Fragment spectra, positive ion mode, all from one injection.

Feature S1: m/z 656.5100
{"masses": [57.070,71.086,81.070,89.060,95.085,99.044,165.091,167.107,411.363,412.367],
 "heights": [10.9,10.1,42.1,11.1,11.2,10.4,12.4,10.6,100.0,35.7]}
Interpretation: Composition C37H70NO8+; not identified further. A better scan would help confirm this. Retention 5.9 min.

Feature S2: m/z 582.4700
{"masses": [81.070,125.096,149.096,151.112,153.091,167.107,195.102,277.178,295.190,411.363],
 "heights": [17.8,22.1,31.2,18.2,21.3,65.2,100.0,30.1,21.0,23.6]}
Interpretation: Fragments with one fitting formula: 81.070 C6H9+. Tentative formulas, best first: C34H64NO6+, score 0.38. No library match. Retention 5.9 min.

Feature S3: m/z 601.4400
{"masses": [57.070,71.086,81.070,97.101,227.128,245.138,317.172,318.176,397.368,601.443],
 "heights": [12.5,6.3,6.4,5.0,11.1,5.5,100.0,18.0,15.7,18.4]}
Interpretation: C35H62NaO6+; most likely C35H62O6 as [M+Na]+. No structure assigned. Another ion of the same compound would help confirm this. Confidence 0.75. Retention 6.0 min.
Fragment ions: 601.443 = C35H62NaO6+ precursor | 397.368 = C25H49O3+ | 317.172 = C17H26NaO4+ | 245.138 = C12H21O5+ | 227.128 = C12H19O4+ | 97.101 = C7H13+ | 81.070 = C6H9+ | 71.086 = C5H11+ | 57.070 = C4H9+

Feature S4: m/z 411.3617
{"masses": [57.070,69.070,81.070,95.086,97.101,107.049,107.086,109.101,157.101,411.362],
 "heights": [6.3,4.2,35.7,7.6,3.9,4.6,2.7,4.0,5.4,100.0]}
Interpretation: [M+H]+ of C29H46O; best candidate, uncertain: Stigmasta-3,5-dien-7-one, CCC(CCC(C)C1CCC2C3C(=O)C=C4C=CCCC4(C)C3CCC12C)C(C)C. Class: Steroids and steroid derivatives. Confidence 0.51. Retention 5.9 min.
Chance of each structure for C29H46O [M+H]+: Stigmasta-3,5-dien-7-one, CCC(CCC(C)C1CCC2C3C(=O)C=C4C=CCCC4(C)C3CCC12C)C(C)C, p=0.51 | Stigmasta-4,6-dien-3-one, CCC(CCC(C)C1CCC2C3C=CC4=CC(=O)CCC4(C)C3CCC12C)C(C)C, p=0.06 | CCC(CCC(C)C1CCC2C3CC(=O)C4=CC=CCC4(C)C3CCC12C)C(C)C, p=0.05 | something else, p=0.38
Fragment ions: 411.362 = C29H47O+ precursor | 157.101 = C12H13+ | 109.101 = C8H13+ | 107.086 = C8H11+ | 107.049 = C7H7O+ | 97.101 = C7H13+ | 95.086 = C7H11+ | 81.070 = C6H9+ | 69.070 = C5H9+ | 57.070 = C4H9+

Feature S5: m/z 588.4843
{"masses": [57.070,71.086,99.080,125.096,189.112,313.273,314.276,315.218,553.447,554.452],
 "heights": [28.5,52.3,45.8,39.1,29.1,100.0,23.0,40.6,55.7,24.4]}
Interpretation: Tentative composition C33H66NO7+. Another ion of the same compound would help confirm this. Confidence 0.51. Retention 5.9 min.
Fragment ions: 553.447 = C33H61O6+ (H2O + NH3 lost) | 315.218 = C17H31O5+ | 313.273 = C19H37O3+ | 189.112 = C9H17O4+ | 99.080 = C6H11O+ | 71.086 = C5H11+ | 57.070 = C4H9+

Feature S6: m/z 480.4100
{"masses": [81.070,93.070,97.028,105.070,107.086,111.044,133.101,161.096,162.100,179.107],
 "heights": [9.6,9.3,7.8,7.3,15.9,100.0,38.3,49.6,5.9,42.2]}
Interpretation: Fragments with one fitting formula: 107.086 C8H11+, 105.070 C8H9+, 93.070 C7H9+, 81.070 C6H9+. Formula: undetermined. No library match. Retention 5.9 min.

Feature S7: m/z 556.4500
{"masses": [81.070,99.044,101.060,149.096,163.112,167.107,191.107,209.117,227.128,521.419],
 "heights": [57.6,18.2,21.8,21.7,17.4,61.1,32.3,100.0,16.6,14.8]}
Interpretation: Fragments with one fitting formula: 81.070 C6H9+. Formula: undetermined. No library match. Retention 5.9 min.

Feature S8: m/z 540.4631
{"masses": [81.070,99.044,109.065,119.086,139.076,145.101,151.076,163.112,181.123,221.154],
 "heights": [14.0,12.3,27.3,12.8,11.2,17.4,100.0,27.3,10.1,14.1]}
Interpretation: Tentative composition C32H62NO5+. Another ion of the same compound would help confirm this. Confidence 0.78. Retention 5.9 min.
Fragment ions: 221.154 = C14H21O2+ | 181.123 = C11H17O2+ | 163.112 = C11H15O+ | 151.076 = C9H11O2+ | 145.101 = C11H13+ | 139.076 = C8H11O2+ | 119.086 = C9H11+ | 109.065 = C7H9O+ | 99.044 = C5H7O2+ | 81.070 = C6H9+

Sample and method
Organism: Homo sapiens
Mass spectrometer: Q Exactive
Study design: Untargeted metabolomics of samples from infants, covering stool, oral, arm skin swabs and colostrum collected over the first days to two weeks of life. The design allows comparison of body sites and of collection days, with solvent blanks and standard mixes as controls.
Time: day 2
Material: oral cavity swab
Extract: ethanol-water (9:1)
Method: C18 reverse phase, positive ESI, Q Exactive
